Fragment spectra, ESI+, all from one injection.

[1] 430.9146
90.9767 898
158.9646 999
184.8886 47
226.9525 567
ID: Probably not a sample metabolite as such: salt cluster ion, C6H6O12Na7+. RT 12.2 min.

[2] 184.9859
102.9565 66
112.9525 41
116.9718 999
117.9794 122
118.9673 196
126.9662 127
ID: Reads as inorganic or metal-containing ion. RT 12.0 min.

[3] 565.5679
158.9653 125
184.8888 66
226.9502 120
280.2636 115 C18H34NO+
281.2955 170 C18H37N2+
282.2800 999 C18H36NO+
283.2834 215
299.3065 246 C18H39N2O+
300.3086 97
309.3240 228
310.3104 923 C20H40NO+
311.3123 242
312.3216 55
327.3402 295
328.3452 49
563.3349 49
563.3813 149
565.5706 106 precursor
ID: Best ion formula, uncertain: C36H73N2O2+. This spectrum alone may not be enough to confirm it. RT 10.2 min.
Candidates for C36H72N2O2 [M+H]+, with the chance of each: N-[2-(hexadecanoylamino)ethyl]octadecanamide, CCCCCCCCCCCCCCCCCC(=O)NCCNC(=O)CCCCCCCCCCCCCCC, p=11%; CCCCCCCCCCCCCCCC(=O)NCCN(CC)C(=O)CCCCCCCCCCCCCCC (in silico), p=5%; something else, p=84%

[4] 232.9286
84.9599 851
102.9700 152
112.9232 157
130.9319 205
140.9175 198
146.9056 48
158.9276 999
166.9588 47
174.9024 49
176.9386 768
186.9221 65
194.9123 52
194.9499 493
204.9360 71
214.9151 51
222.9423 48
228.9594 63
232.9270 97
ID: Reads as inorganic or metal-containing ion. RT 12.3 min.

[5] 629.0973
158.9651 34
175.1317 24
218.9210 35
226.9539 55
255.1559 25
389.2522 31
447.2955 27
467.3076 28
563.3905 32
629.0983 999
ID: Reads as inorganic or metal-containing ion. This scan alone may not settle the call. RT 10.9 min.

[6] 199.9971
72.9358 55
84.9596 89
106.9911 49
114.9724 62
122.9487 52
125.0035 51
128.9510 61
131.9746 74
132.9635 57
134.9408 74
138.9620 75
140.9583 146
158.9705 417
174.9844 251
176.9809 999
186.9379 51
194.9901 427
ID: Reads as inorganic or metal-containing ion. RT 12.4 min.

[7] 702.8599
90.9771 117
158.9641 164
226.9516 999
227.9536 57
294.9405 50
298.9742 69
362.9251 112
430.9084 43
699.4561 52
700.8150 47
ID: Probably not a sample metabolite as such: salt cluster ion, C7H14O21P2Na9+. RT 11.5 min.

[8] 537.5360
281.2974 153
282.2796 999 C18H36NO+
283.2845 119
299.3063 236 C18H39N2O+
300.3102 46
537.5371 42 precursor
ID: [M+H]+ of C34H68N2O2; a weak lead is N-[2-(hexadecanoylamino)ethyl]hexadecanamide, CCCCCCCCCCCCCCCC(=O)NCCNC(=O)CCCCCCCCCCCCCCC or something close to it. Class: Fatty Acyls. This scan alone may not settle the call. RT 11.7 min.
Candidates for C34H68N2O2 [M+H]+, with the chance of each: N-[2-(hexadecanoylamino)ethyl]hexadecanamide, CCCCCCCCCCCCCCCC(=O)NCCNC(=O)CCCCCCCCCCCCCCC, p=60%; something else, p=40%

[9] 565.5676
158.9669 50
281.2950 138 C18H37N2+
282.2801 816 C18H36NO+
283.2838 166
299.3052 330 C18H39N2O+
300.3086 63
309.3242 149
310.3119 999 C20H40NO+
311.3099 205
327.3382 195 C20H43N2O+
328.3365 51
429.3322 101
430.3336 41
562.3299 81
563.3784 64
565.5656 128 precursor
ID: Best ion formula, uncertain: C36H73N2O2+. This spectrum alone may not be enough to confirm it. RT 10.2 min.
Candidates for C36H72N2O2 [M+H]+, with the chance of each: N-[2-(hexadecanoylamino)ethyl]octadecanamide, CCCCCCCCCCCCCCCCCC(=O)NCCNC(=O)CCCCCCCCCCCCCCC, p=11%; CCCCCCCCCCCCCCCC(=O)NCCN(CC)C(=O)CCCCCCCCCCCCCCC (in silico), p=5%; something else, p=84%

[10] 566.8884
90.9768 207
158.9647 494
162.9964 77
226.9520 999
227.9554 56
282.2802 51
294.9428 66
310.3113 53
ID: Reads as inorganic or metal-containing ion. RT 11.6 min.

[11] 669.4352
87.0433 169 C4H7O2+
203.1294 42
599.4283 41
646.4343 42
669.4338 999 precursor
ID: Best ion formula, uncertain: C40H61O8+. This scan alone may not settle the call. RT 9.5 min.
Candidates for C40H60O8 [M+H]+, with the chance of each: C=C(C)C(=O)OC(COCC(CC)CCCC)COc1ccc2c(OCC(COCC(CC)CCCC)OC(=O)C(=C)C)cccc2c1, p=8%; C=C(C)C(=O)OC(COCC(CC)CCCC)COc1ccc2cc(OCC(COCC(CC)CCCC)OC(=O)C(=C)C)ccc2c1, p=6%; C=C(C)C(=O)OC(COCC(CC)CCCC)COc1ccc2ccc(OCC(COCC(CC)CCCC)OC(=O)C(=C)C)cc2c1, p=5%; C=C(C)C(=O)OC(COCC(CC)CCCC)COc1cccc2c(OCC(COCC(CC)CCCC)OC(=O)C(=C)C)cccc12, p=3%; C=C(C)C(=O)OC(COCC(CC)CCCC)COc1ccc(OCC(COCC(CC)CCCC)OC(=O)C(=C)C)c2ccccc12, p=3%; something else, p=75%

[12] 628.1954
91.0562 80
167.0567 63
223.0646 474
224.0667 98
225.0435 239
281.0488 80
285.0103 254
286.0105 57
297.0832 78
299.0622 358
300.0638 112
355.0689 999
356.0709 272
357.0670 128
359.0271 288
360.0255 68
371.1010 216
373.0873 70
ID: Reads as siloxane background ion. RT 9.3 min.

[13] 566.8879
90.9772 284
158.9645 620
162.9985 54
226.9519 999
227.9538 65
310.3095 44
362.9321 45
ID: Reads as inorganic or metal-containing ion. RT 11.7 min.

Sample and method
Organism: Mus musculus
MS platform: maXis
Preparation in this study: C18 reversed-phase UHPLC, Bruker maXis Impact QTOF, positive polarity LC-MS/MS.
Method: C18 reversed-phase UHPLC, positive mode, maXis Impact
Project: SEED - Role of type I and type II natural killer T (NKT) cells in NASH (Non-alcoholic steatohepatitis)
